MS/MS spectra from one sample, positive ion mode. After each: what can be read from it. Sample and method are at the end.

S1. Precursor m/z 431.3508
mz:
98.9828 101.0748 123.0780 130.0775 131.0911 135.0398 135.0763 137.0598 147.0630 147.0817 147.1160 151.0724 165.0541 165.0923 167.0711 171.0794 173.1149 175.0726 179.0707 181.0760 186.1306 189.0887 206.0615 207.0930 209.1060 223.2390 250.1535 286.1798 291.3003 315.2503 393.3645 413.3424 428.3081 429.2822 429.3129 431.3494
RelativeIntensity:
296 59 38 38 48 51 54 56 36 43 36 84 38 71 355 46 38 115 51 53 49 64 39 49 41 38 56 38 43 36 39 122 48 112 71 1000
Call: Tentative composition C28H47O3+. tR 542 s.

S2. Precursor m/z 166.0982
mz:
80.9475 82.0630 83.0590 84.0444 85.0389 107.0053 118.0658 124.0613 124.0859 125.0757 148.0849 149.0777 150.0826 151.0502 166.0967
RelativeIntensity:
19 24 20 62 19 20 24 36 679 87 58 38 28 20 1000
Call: Likely formula C8H11N3O ([M+H]+, ion C8H12N3O+). A better scan would help confirm this. tR 546 s.
Peak formulas, by exact mass: m/z 166.0967 precursor | m/z 124.0859 C6H10N3+ | m/z 84.0444 C4H6NO+
Chance of each structure for C8H11N3O [M+H]+: 6% N-(2,5-dimethylpyrimidin-4-yl)acetamide, CC(=O)Nc1nc(C)ncc1C (in silico) | 5% N-(2,6-dimethylpyrimidin-4-yl)acetamide, CC(=O)Nc1cc(C)nc(C)n1 (in silico) | 5% N-(4,6-dimethylpyrimidin-2-yl)acetamide, CC(=O)Nc1nc(C)cc(C)n1 | 84% none of these

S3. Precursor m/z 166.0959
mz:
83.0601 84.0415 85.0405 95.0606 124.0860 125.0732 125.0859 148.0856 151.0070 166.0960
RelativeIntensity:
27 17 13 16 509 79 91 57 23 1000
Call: Likely formula C8H11N3O ([M+H]+, ion C8H12N3O+). tR 551 s.
Peak formulas, by exact mass: m/z 166.0960 precursor | m/z 148.0856 C8H10N3+ | m/z 124.0860 C6H10N3+ | m/z 83.0601 C4H7N2+
Chance of each structure for C8H11N3O [M+H]+: 8% CC(=O)Nc1ccc(C)c(N)n1 (in silico) | 4% CC(=O)Nc1cc(C)cc(N)n1 (in silico) | 3% CC(=O)Nc1nc(N)ccc1C (in silico) | 85% none of these

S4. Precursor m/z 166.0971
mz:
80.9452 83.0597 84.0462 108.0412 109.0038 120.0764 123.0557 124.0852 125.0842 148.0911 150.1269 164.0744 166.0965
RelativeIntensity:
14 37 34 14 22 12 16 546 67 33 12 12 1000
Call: Tentative composition C8H12N3O+. A better scan would help confirm this. tR 554 s.

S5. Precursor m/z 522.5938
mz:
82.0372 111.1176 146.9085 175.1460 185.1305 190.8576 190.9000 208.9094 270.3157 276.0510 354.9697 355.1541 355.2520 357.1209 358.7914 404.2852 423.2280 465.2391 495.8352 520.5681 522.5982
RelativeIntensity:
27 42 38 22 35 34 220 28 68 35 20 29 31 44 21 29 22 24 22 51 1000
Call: Tentative composition C36H76N+. A better scan would help confirm this. tR 554 s.

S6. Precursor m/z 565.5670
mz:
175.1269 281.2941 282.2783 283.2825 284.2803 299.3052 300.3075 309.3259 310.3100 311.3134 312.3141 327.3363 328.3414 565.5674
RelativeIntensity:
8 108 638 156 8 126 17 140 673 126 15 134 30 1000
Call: Likely N-[2-(hexadecanoylamino)ethyl]octadecanamide, CCCCCCCCCCCCCCCCCC(=O)NCCNC(=O)CCCCCCCCCCCCCCC or a close isomer (C36H72N2O2, [M+H]+). tR 542 s.
Peak formulas, by exact mass: m/z 565.5674 precursor | m/z 327.3363 C20H43N2O+ | m/z 310.3100 C20H40NO+ | m/z 309.3259 C20H41N2+ | m/z 299.3052 C18H39N2O+ | m/z 282.2783 C18H36NO+ | m/z 281.2941 C18H37N2+
Chance of each structure for C36H72N2O2 [M+H]+: 73% N-[2-(hexadecanoylamino)ethyl]octadecanamide, CCCCCCCCCCCCCCCCCC(=O)NCCNC(=O)CCCCCCCCCCCCCCC | 27% none of these

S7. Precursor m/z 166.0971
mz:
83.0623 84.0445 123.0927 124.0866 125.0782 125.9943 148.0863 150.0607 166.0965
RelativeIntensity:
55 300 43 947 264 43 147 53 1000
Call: Likely formula C8H11N3O ([M+H]+, ion C8H12N3O+). A better scan would help confirm this. tR 542 s.
Peak formulas, by exact mass: m/z 166.0965 precursor | m/z 148.0863 C8H10N3+ | m/z 124.0866 C6H10N3+ | m/z 84.0445 C4H6NO+
Chance of each structure for C8H11N3O [M+H]+: 7% N-(2,5-dimethylpyrimidin-4-yl)acetamide, CC(=O)Nc1nc(C)ncc1C (in silico) | 3% CC(=O)Nc1cnc(C)nc1C (in silico) | 3% CC(=O)Nc1nc(C)cnc1C (in silico) | 87% none of these

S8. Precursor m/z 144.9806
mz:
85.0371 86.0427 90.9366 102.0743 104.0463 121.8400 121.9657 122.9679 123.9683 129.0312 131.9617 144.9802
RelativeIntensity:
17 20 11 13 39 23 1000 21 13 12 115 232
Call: Reads as inorganic or metal-containing ion. tR 556 s.

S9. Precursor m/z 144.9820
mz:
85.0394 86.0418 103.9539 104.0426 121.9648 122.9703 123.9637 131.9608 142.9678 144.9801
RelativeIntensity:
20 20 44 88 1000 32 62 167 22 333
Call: Reads as inorganic or metal-containing ion. tR 548 s.

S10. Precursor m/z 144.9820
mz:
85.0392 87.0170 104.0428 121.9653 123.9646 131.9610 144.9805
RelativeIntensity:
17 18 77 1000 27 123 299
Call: Reads as inorganic or metal-containing ion. tR 545 s.

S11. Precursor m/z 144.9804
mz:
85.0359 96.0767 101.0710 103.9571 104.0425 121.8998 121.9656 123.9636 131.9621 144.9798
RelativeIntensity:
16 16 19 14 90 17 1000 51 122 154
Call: Reads as inorganic or metal-containing ion. tR 544 s.

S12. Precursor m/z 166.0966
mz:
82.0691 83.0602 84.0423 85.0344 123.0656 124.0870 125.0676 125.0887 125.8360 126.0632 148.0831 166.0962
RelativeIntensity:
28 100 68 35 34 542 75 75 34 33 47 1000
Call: Likely formula C8H11N3O ([M+H]+, ion C8H12N3O+). A better scan would help confirm this. tR 550 s.
Peak formulas, by exact mass: m/z 166.0962 precursor | m/z 124.0870 C6H10N3+ | m/z 83.0602 C4H7N2+

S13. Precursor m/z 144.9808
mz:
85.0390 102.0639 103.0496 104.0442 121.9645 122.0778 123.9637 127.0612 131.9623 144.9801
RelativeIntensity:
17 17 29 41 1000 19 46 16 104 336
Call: Reads as inorganic or metal-containing ion. tR 543 s.

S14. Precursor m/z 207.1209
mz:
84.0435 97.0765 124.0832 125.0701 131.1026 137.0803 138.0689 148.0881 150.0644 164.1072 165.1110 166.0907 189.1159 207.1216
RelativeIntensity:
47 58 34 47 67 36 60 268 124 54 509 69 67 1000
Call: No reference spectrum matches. No formula scored well. Mass differences fit C2H2O to 165.1110. Small ions: 97.0765 C5H9N2+, 84.0435 C4H6NO+. tR 560 s.

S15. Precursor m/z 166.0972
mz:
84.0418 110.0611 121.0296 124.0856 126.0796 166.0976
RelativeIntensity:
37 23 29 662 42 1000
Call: Tentative composition C8H12N3O+. A better scan would help confirm this. tR 555 s.

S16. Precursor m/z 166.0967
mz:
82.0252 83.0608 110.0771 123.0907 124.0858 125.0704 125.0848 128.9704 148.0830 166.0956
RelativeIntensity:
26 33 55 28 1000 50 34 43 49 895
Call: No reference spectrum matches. Tentative formulas, best first: C8H12N3O+, score 0.64. Top candidate: [M+H]+ of C8H11N3O. Assuming C8H12N3O+: fragment formulas: 125.0704 C6H9N2O+, 124.0858 C6H10N3+. Mass differences fit C2H2O to 124.0858. tR 548 s.

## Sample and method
Acquired on: maXis
Study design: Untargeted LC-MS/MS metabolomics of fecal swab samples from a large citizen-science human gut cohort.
This injection: run type: blank
Study: AmericanGut3K dataset
MassIVE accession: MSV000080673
